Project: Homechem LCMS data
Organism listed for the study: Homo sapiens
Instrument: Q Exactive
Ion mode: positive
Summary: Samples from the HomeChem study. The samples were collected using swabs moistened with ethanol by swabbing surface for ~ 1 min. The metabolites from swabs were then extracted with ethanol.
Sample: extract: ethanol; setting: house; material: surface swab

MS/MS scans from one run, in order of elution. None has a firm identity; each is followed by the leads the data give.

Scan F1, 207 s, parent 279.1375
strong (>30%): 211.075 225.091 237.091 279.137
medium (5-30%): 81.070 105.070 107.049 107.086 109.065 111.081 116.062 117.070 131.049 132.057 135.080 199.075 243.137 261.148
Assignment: Ion formula probably C19H19O2+.
Fragment ions: 81.070 C6H9+; 105.070 C8H9+; 107.049 C7H7O+; 107.086 C8H11+; 109.065 C7H9O+; 111.081 C7H11O+; 116.062 C9H8+•; 117.070 C9H9+; 131.049 C9H7O+; 132.057 C9H8O+•; 135.080 C9H11O+; 199.075 C13H11O2+ loss of C6H8; 211.075 C14H11O2+ loss of C5H8; 225.091 C15H13O2+ loss of C4H6; 237.091 C16H13O2+ loss of C3H6; 279.137 precursor
Ranked candidates: Oc1ccc2cc1Oc1ccc(cc1)CCC(O)CCC=C2 as [M+H-H2O]+ (in silico): 5%; Oc1ccc2cc1Oc1ccc(cc1)CCC=CC=CC2 as [M+H]+: 4%; Oc1ccc2cc1Oc1ccc(cc1)CCC=CC(O)CC2 as [M+H-H2O]+: 3%; none of these: 88%

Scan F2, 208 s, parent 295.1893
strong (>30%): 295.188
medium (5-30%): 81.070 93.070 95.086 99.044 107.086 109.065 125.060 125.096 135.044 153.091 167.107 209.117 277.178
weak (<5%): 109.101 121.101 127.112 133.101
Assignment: Losses from the precursor: H2O to 277.178. Small ions: 167.107 C10H15O2+, 133.101 C10H13+, 127.112 C8H15O+, 125.096 C8H13O+, 125.060 C7H9O2+, 121.101 C9H13+, 109.101 C8H13+, 109.065 C7H9O+, 107.086 C8H11+, 99.044 C5H7O2+, 95.086 C7H11+, 93.070 C7H9+, 81.070 C6H9+.

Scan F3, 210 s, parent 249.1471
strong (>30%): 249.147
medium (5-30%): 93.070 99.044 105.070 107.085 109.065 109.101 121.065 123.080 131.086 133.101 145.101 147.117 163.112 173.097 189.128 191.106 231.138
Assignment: Ion formula C15H21O3+; adduct and structure open. A better scan would help confirm this.
Fragment ions: 93.070 C7H9+; 99.044 C5H7O2+; 105.070 C8H9+; 107.085 C8H11+; 109.065 C7H9O+; 109.101 C8H13+; 121.065 C8H9O+; 123.080 C8H11O+; 131.086 C10H11+; 133.101 C10H13+; 145.101 C11H13+; 147.117 C11H15+; 163.112 C11H15O+ loss of C4H6O2; 173.097 C12H13O+ loss of C3H8O2; 189.128 C13H17O+ loss of C2H4O2; 191.106 C12H15O2+ loss of C3H6O; 231.138 C15H19O2+ loss of H2O; 249.147 precursor

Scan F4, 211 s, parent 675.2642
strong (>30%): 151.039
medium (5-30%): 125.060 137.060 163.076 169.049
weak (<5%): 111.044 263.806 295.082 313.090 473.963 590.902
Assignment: Tentatively COc1cc(CC(CO)C(CO)Cc2ccc(OC3OC(COC(=O)c4ccc(O)c(OC)c4)C(O)C(O)C3O)c(OC)c2)ccc1O or a related isomer (C34H42O14, [M+H]+). Class: Lignan glycosides.
Fragment ions: 125.060 C7H9O2+; 137.060 C8H9O2+; 151.039 C8H7O3+; 163.076 C10H11O2+; 169.049 C8H9O4+; 313.090 C14H17O8+
Ranked candidates for C34H42O14 [M+H]+: COc1cc(CC(CO)C(CO)Cc2ccc(OC3OC(COC(=O)c4ccc(O)c(OC)c4)C(O)C(O)C3O)c(OC)c2)ccc1O: 41%; none of these: 59%

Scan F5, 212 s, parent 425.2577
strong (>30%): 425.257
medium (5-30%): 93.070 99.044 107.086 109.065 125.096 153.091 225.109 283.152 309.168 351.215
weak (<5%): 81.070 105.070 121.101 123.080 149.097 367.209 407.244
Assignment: Small ions: 149.097 C10H13O+, 125.096 C8H13O+, 121.101 C9H13+, 109.065 C7H9O+, 107.086 C8H11+, 105.070 C8H9+, 99.044 C5H7O2+, 93.070 C7H9+, 81.070 C6H9+.

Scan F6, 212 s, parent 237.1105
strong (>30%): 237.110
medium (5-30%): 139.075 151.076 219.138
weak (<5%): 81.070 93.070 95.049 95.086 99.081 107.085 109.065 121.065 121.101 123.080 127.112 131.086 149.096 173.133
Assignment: Ion formula probably C11H18NaO4+. This spectrum alone may not be enough to confirm it.
Fragment ions: 81.070 C6H9+; 93.070 C7H9+; 95.049 C6H7O+; 95.086 C7H11+; 99.081 C6H11O+; 107.085 C8H11+; 109.065 C7H9O+; 121.065 C8H9O+; 121.101 C9H13+; 123.080 C8H11O+; 127.112 C8H15O+; 131.086 C10H11+; 139.075 C8H11O2+ loss of C3H7NaO2; 149.096 C10H13O+ loss of CH5NaO3; 151.076 C9H11O2+ loss of C2H7NaO2; 237.110 precursor

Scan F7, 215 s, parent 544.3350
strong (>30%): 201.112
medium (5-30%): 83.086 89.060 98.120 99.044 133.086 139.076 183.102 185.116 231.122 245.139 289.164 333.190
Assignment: [M+NH4]+ of C24H46O12; best candidate, uncertain: O=C(CCCCCCC(=O)OCCOCCOCCOCCO)OCCOCCOCCOCCO. Class: Fatty Acyls.
Fragment ions: 83.086 C6H11+; 89.060 C4H9O2+; 99.044 C5H7O2+; 133.086 C6H13O3+; 139.076 C8H11O2+; 183.102 C10H15O3+; 201.112 C10H17O4+; 231.122 C11H19O5+; 245.139 C12H21O5+; 289.164 C14H25O6+
Ranked candidates for C24H46O12 [M+NH4]+: O=C(CCCCCCC(=O)OCCOCCOCCOCCO)OCCOCCOCCOCCO: 60%; none of these: 40%

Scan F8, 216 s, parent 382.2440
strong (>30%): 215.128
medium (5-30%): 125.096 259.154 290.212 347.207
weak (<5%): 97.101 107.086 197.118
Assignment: Ion formula C17H36NO8+; adduct and structure open. A better scan would help confirm this. Some main peaks are unassigned, so the spectrum may be mixed.

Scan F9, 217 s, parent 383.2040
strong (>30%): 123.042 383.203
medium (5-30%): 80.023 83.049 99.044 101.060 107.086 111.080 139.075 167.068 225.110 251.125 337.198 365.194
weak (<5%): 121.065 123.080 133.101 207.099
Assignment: Ion formula probably C18H32NaO7+. Another ion of the same compound would help confirm this.
Fragment ions: 83.049 C5H7O+; 99.044 C5H7O2+; 101.060 C5H9O2+; 107.086 C8H11+; 111.080 C7H11O+; 121.065 C8H9O+; 123.042 C5H8NaO2+; 123.080 C8H11O+; 133.101 C10H13+; 139.075 C8H11O2+; 167.068 C7H12NaO3+; 207.099 C10H16NaO3+; 225.110 C10H18NaO4+; 251.125 C12H20NaO4+; 337.198 C17H30NaO5+ loss of CH2O2; 365.194 C18H30NaO6+ loss of H2O; 383.203 precursor

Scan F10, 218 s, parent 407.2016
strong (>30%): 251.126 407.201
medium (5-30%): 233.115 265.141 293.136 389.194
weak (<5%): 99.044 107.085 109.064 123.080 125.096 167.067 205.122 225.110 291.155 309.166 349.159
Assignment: Not annotated.

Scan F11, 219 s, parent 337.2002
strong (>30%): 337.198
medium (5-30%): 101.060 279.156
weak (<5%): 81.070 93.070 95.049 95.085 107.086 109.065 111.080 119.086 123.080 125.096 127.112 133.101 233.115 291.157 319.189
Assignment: Losses from the precursor: H2O to 319.189, C2H6O to 291.157. Small ions: 133.101 C10H13+, 127.112 C8H15O+, 123.080 C8H11O+, 119.086 C9H11+, 109.065 C7H9O+, 107.086 C8H11+, 101.060 C5H9O2+, 95.085 C7H11+, 95.049 C6H7O+, 93.070 C7H9+, 81.070 C6H9+. Formula candidates: C17H30NaO5+ 0.08.

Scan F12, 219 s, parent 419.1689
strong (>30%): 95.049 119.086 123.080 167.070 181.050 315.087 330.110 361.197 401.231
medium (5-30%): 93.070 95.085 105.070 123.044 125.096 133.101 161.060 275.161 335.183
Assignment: [M+H]+ of C22H26O8; best candidate, uncertain: syringaresinol, COc1cc(C2OCC3C(c4cc(OC)c(O)c(OC)c4)OCC23)cc(OC)c1O.
Fragment ions: 93.070 C7H9+; 95.049 C6H7O+; 95.085 C7H11+; 105.070 C8H9+; 119.086 C9H11+; 123.044 C7H7O2+; 123.080 C8H11O+; 125.096 C8H13O+; 133.101 C10H13+; 161.060 C10H9O2+; 167.070 C9H11O3+; 181.050 C9H9O4+; 315.087 C17H15O6+; 330.110 C18H18O6+•
Ranked candidates for C22H26O8 [M+H]+: syringaresinol, COc1cc(C2OCC3C(c4cc(OC)c(O)c(OC)c4)OCC23)cc(OC)c1O: 52%; none of these: 48%

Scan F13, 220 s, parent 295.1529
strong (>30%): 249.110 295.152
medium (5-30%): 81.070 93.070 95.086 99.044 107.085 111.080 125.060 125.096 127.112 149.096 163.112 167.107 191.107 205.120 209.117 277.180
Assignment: Ion formula probably C14H24NaO5+. Another ion of the same compound would help confirm this.
Fragment ions: 81.070 C6H9+; 93.070 C7H9+; 95.086 C7H11+; 99.044 C5H7O2+; 107.085 C8H11+; 111.080 C7H11O+; 125.060 C7H9O2+; 125.096 C8H13O+; 127.112 C8H15O+; 149.096 C10H13O+; 163.112 C11H15O+; 167.107 C10H15O2+; 191.107 C12H15O2+; 205.120 C11H18NaO2+ loss of C3H6O3; 209.117 C12H17O3+ loss of C2H7NaO2; 249.110 C12H18NaO4+ loss of C2H6O; 295.152 precursor

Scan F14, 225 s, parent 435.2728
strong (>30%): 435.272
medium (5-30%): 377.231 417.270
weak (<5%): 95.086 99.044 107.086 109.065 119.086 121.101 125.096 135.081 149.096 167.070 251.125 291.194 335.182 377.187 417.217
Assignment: Small ions: 149.096 C10H13O+, 135.081 C9H11O+, 125.096 C8H13O+, 121.101 C9H13+, 119.086 C9H11+, 109.065 C7H9O+, 107.086 C8H11+, 99.044 C5H7O2+, 95.086 C7H11+.

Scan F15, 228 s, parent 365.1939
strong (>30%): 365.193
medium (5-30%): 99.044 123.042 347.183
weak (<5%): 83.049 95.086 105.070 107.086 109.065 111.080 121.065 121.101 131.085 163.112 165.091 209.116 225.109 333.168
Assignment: Losses from the precursor: H2O to 347.183, CH4O to 333.168. Formula candidates: C18H30NaO6+ 0.64. The first would be C18H30O6 as [M+Na]+. If C18H30NaO6+: fragments: 347.183 C18H28NaO5+, 333.168 C17H26NaO5+, 225.109 C10H18NaO4+, 209.116 C10H18NaO3+, 165.091 C10H13O2+, 163.112 C11H15O+, 131.085 C10H11+, 123.042 C5H8NaO2+, 121.101 C9H13+, 121.065 C8H9O+, 111.080 C7H11O+, 109.065 C7H9O+, 107.086 C8H11+, 105.070 C8H9+, 99.044 C5H7O2+, 95.086 C7H11+, 83.049 C5H7O+.
